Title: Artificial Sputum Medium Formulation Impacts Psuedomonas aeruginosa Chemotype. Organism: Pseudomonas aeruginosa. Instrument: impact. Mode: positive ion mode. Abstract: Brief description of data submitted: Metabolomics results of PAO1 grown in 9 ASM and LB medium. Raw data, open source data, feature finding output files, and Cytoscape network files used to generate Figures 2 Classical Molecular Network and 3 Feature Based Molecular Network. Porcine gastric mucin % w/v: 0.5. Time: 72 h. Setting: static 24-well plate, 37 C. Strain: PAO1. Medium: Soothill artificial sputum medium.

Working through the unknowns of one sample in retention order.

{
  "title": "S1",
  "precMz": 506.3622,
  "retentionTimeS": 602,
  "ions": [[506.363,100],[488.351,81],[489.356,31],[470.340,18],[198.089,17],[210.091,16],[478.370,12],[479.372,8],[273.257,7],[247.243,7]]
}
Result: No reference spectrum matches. Ranked ion formulas (unconfirmed): C33H48NO3+, score 0.83. Under C33H48NO3+: main product ions: 488.351 C33H46NO2+, 478.370 C32H48NO2+, 470.340 C33H44NO+, 273.257 C20H33+, 247.243 C18H31+, 210.091 C14H12NO+, 198.089 C13H12NO+. Mass differences fit H2O to 488.351, CO to 478.370, 2 H2O to 470.340.

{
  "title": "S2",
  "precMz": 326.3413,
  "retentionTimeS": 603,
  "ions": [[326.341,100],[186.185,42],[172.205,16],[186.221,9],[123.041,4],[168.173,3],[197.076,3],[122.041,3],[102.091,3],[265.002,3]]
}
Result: Tentative composition C21H44NO+. A better scan would help confirm this. (p = 0.74).
Peak assignments: m/z 326.341 precursor | m/z 186.221 C12H28N+ | m/z 186.185 C11H24NO+ | m/z 172.205 C11H26N+ | m/z 168.173 C11H22N+ | m/z 102.091 C5H12NO+

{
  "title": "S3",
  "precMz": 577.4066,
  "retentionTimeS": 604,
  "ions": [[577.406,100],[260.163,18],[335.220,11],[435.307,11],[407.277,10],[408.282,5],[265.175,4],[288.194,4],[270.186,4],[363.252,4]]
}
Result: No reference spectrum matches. Formula: undetermined.

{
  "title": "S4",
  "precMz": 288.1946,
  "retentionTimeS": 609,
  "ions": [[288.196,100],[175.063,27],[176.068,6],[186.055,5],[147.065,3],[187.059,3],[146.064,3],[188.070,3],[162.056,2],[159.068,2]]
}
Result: The ion is C18H26NO2+. A better scan would help confirm this. (p = 0.96).
Peak assignments: m/z 288.196 precursor | m/z 188.070 C11H10NO2+

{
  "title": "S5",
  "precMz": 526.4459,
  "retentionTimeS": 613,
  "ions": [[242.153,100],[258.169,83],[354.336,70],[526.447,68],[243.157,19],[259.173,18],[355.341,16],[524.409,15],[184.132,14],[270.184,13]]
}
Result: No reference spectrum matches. Ranked ion formulas (unconfirmed): C31H60NO5+, score 0.55. Under C31H60NO5+: fragments: 354.336 C22H44NO2+, 270.184 C18H24NO+, 258.169 C13H24NO4+, 242.153 C16H20NO+, 184.132 C10H18NO2+.

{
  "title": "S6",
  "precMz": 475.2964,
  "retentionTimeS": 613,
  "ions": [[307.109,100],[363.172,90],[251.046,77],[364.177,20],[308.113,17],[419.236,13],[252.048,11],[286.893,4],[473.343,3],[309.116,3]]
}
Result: C28H44O4P+; most likely C28H43O4P as [M+H]+. No structure assigned. Class: Organic phosphoric acids and derivatives. (p = 0.89).
Peak assignments: m/z 419.236 C24H36O4P+ | m/z 363.172 C20H28O4P+ | m/z 307.109 C16H20O4P+
Structure candidates for C28H43O4P [M+H]+, most likely first: 0.30 bis(2,4-ditert-butylphenyl) hydrogen phosphate, CC(C)(C)c1ccc(OP(=O)(O)Oc2ccc(C(C)(C)C)cc2C(C)(C)C)c(C(C)(C)C)c1 | 0.07 bis(2,6-ditert-butylphenyl) hydrogen phosphate, CC(C)(C)c1cccc(C(C)(C)C)c1OP(=O)(O)Oc1c(C(C)(C)C)cccc1C(C)(C)C | 0.04 CC(C)(C)CC(C)(C)c1ccc(OP(=O)(O)Oc2ccc(C(C)(C)CC(C)(C)C)cc2)cc1 | 0.03 bis(3,5-ditert-butylphenyl) hydrogen phosphate, CC(C)(C)c1cc(OP(=O)(O)Oc2cc(C(C)(C)C)cc(C(C)(C)C)c2)cc(C(C)(C)C)c1 | 0.56 not listed

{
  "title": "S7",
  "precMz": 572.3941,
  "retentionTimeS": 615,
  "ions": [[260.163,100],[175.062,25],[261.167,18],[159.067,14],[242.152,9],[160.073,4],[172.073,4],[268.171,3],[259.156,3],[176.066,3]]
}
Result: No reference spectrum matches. Ranked ion formulas (unconfirmed): C34H54NO6+, score 0.30.

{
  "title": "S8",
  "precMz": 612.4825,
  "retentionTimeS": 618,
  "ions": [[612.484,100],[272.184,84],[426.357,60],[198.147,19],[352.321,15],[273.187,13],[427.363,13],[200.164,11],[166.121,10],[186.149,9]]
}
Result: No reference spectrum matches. Ranked ion formulas (unconfirmed): C35H66NO7+, score 0.54. Under C35H66NO7+: fragment formulas: 426.357 C25H48NO4+, 352.321 C22H42NO2+, 272.184 C14H26NO4+, 200.164 C11H22NO2+, 198.147 C11H20NO2+, 186.149 C10H20NO2+, 166.121 C10H16NO+.

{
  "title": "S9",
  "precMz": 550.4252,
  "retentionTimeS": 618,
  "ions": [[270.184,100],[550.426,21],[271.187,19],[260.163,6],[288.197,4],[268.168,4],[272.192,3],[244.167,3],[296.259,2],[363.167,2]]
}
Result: Tentative composition C36H56NO3+. (p = 0.53).
Peak assignments: m/z 550.426 precursor | m/z 270.184 C18H24NO+ | m/z 260.163 C16H22NO2+
Structure candidates for C36H55NO3 [M+H]+, most likely first: 0.11 CCCCCC=CCC=CCCCCCCCC(=O)OCCCCCCCCCc1cc(=O)c2ccccc2[nH]1 (in silico) | 0.89 not listed

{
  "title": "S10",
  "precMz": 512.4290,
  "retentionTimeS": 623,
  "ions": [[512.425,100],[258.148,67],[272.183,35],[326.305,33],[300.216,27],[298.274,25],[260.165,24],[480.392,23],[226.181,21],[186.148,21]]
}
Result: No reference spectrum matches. Ranked ion formulas (unconfirmed): C30H58NO5+, score 0.56. Under C30H58NO5+: main product ions: 326.305 C20H40NO2+, 300.216 C16H30NO4+, 298.274 C18H36NO2+, 272.183 C14H26NO4+, 260.165 C16H22NO2+, 226.181 C13H24NO2+, 186.148 C10H20NO2+.

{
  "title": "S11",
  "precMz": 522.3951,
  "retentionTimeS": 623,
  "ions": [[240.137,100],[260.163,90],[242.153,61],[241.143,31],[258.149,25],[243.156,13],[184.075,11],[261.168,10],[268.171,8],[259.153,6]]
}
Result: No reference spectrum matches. Ranked ion formulas (unconfirmed): C27H56NO8+, score 0.32.

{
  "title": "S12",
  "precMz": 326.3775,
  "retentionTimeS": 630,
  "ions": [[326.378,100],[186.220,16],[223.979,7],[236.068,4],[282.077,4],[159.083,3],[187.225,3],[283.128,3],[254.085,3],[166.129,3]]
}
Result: Tentatively Didecyl-dimethylammonium, CCCCCCCCCC[N+](C)(C)CCCCCCCCCC or a related isomer (C22H48N, [M]+).

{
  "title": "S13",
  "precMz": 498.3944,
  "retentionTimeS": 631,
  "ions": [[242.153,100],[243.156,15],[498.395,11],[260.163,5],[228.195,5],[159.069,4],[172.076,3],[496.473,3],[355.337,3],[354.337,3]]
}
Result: Tentative composition C32H52NO3+. (p = 0.72).
Peak assignments: m/z 498.395 precursor | m/z 260.163 C16H22NO2+ | m/z 242.153 C16H20NO+ | m/z 228.195 C13H26NO2+

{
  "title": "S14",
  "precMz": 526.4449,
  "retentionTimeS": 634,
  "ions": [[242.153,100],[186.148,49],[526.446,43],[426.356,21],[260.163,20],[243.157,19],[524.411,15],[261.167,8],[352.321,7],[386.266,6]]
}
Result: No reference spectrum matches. Ranked ion formulas (unconfirmed): C31H60NO5+, score 0.67. Under C31H60NO5+: main product ions: 426.356 C25H48NO4+, 352.321 C22H42NO2+, 260.163 C16H22NO2+, 242.153 C16H20NO+, 186.148 C10H20NO2+.

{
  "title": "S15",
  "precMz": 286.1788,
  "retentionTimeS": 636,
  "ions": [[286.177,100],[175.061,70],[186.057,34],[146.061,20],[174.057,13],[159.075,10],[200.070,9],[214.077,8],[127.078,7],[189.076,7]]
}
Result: C18H24NO2+; most likely C18H23NO2 as [M+H]+. No structure assigned. Class: Quinolines and derivatives. (p = 0.88).
Peak assignments: m/z 286.177 precursor | m/z 200.070 C12H10NO2+ | m/z 146.061 C9H8NO+
Structure candidates for C18H23NO2 [M+H]+, most likely first: 0.30 1-hydroxy-2-(non-1-en-1-yl)quinolin-4-one, CCCCCCCC=Cc1cc(=O)c2ccccc2n1O | 0.12 CCCCCCCC=Cc1[nH]c2ccccc2c(=O)c1O (in silico) | 0.58 not listed

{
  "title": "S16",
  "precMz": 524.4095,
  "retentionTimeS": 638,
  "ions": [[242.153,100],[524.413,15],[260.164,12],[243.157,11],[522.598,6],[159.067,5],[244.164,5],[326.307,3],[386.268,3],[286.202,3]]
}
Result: C34H54NO3+; most likely C34H53NO3 as [M+H]+. No structure assigned. A better scan would help confirm this. (p = 0.79).
Peak assignments: m/z 524.413 precursor | m/z 260.164 C16H22NO2+ | m/z 242.153 C16H20NO+
Structure candidates for C34H53NO3 [M+H]+, most likely first: 0.15 CCCCCCCCC=CCCCCCCCC(=O)OCCCCCCCc1cc(=O)c2ccccc2[nH]1 (in silico) | 0.85 not listed

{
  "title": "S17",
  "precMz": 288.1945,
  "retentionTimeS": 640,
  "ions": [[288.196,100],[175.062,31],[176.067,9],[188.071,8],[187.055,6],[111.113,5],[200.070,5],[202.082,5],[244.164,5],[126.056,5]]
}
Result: Tentative composition C18H26NO2+.

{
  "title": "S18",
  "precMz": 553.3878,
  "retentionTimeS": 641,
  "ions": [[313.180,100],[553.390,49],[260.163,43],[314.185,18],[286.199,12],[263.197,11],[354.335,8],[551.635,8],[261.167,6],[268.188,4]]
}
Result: Tentative composition C30H58NaO5S+. A better scan would help confirm this. (p = 0.69).
Structure candidates for C30H58O5S [M+Na]+, most likely first: 0.24 Didodecyl 3,3'-sulphinylbispropionate, CCCCCCCCCCCCOC(=O)CC[S+]([O-])CCC(=O)OCCCCCCCCCCCC | 0.76 not listed

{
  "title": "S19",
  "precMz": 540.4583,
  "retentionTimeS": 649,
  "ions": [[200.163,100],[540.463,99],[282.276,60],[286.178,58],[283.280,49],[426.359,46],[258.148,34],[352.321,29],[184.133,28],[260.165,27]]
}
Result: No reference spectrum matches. Ranked ion formulas (unconfirmed): C32H62NO5+, score 0.70. Under C32H62NO5+: assigned ions: 426.359 C25H48NO4+, 352.321 C22H42NO2+, 282.276 C18H36NO+, 260.165 C16H22NO2+, 200.163 C11H22NO2+, 184.133 C10H18NO2+.

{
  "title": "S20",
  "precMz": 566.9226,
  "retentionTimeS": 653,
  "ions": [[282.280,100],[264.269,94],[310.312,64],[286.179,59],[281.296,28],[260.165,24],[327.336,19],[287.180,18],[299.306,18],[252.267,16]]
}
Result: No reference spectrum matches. Formula: undetermined.

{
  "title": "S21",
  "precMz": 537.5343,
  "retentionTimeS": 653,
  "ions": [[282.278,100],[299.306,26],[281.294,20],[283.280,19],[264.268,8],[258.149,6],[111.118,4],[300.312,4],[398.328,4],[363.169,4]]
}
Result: Tentatively N-[2-(hexadecanoylamino)ethyl]hexadecanamide, CCCCCCCCCCCCCCCC(=O)NCCNC(=O)CCCCCCCCCCCCCCC or a related isomer (C34H68N2O2, [M+H]+). (p = 0.64).
Peak assignments: m/z 299.306 C18H39N2O+ | m/z 282.278 C18H36NO+ | m/z 281.294 C18H37N2+ | m/z 264.268 C18H34N+
Structure candidates for C34H68N2O2 [M+H]+, most likely first: 0.64 N-[2-(hexadecanoylamino)ethyl]hexadecanamide, CCCCCCCCCCCCCCCC(=O)NCCNC(=O)CCCCCCCCCCCCCCC | 0.36 not listed

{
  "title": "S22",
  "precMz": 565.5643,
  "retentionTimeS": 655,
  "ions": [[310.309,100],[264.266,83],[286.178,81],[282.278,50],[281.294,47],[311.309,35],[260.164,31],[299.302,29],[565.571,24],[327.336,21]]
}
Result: Tentative composition C36H73N2O2+. (p = 0.55).
Peak assignments: m/z 565.571 precursor | m/z 327.336 C20H43N2O+ | m/z 310.309 C20H40NO+ | m/z 299.302 C18H39N2O+ | m/z 282.278 C18H36NO+ | m/z 281.294 C18H37N2+ | m/z 264.266 C18H34N+
Structure candidates for C36H72N2O2 [M+H]+, most likely first: 0.38 N-[2-(hexadecanoylamino)ethyl]octadecanamide, CCCCCCCCCCCCCCCCCC(=O)NCCNC(=O)CCCCCCCCCCCCCCC | 0.03 N-[4-(hexadecanoylamino)butyl]hexadecanamide, CCCCCCCCCCCCCCCC(=O)NCCCCNC(=O)CCCCCCCCCCCCCCC | 0.59 not listed

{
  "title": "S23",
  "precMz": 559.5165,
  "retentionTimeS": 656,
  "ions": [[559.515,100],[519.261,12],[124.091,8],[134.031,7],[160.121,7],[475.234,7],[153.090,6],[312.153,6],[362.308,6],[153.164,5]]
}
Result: The ion is C34H68N2NaO2+. This ion alone may not settle the call.

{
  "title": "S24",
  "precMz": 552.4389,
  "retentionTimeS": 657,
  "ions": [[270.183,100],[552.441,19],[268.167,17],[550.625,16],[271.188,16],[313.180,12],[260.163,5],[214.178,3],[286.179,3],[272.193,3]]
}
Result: Tentative composition C36H58NO3+. (p = 0.65).
Peak assignments: m/z 552.441 precursor | m/z 313.180 C20H25O3+ | m/z 270.183 C18H24NO+ | m/z 268.167 C18H22NO+ | m/z 260.163 C16H22NO2+

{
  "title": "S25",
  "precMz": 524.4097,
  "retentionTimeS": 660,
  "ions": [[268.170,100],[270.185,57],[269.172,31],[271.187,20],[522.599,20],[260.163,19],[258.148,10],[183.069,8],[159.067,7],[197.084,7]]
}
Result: Tentative composition C34H54NO3+. (p = 0.66).
Peak assignments: m/z 270.185 C18H24NO+ | m/z 268.170 C18H22NO+ | m/z 260.163 C16H22NO2+ | m/z 258.148 C16H20NO2+

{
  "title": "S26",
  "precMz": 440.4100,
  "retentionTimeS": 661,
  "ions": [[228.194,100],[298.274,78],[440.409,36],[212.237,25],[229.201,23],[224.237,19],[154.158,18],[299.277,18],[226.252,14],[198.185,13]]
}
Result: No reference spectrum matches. Ranked ion formulas (unconfirmed): C27H54NO3+, score 0.70. Top candidate: [M+H]+ of C27H53NO3. Under C27H54NO3+: assigned ions: 298.274 C18H36NO2+, 228.194 C13H26NO2+, 226.252 C15H32N+, 224.237 C15H30N+, 212.237 C14H30N+, 198.185 C12H24NO+, 154.158 C10H20N+.

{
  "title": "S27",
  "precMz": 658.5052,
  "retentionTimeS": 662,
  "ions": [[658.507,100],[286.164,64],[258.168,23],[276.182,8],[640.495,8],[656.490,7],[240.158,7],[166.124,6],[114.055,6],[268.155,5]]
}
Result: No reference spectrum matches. Formula: undetermined. Mass differences fit H2O to 640.495. Low-mass fragments fit 114.055 C5H8NO2+.

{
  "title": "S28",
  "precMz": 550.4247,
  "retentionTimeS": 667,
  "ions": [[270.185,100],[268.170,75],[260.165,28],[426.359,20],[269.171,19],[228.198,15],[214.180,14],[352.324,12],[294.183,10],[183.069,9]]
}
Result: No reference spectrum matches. Formula: undetermined.

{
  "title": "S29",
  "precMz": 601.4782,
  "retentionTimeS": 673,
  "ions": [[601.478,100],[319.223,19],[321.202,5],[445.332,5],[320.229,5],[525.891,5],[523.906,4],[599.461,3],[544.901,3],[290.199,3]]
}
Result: Tentative composition C38H65O5+. A better scan would help confirm this. (p = 0.79).
Peak assignments: m/z 601.478 precursor | m/z 445.332 C28H45O4+ | m/z 321.202 C19H29O4+ | m/z 319.223 C20H31O3+

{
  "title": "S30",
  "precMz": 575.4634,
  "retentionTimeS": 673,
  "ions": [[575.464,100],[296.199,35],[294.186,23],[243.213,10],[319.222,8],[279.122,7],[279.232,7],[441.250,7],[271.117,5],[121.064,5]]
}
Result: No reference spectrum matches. Formula: undetermined.
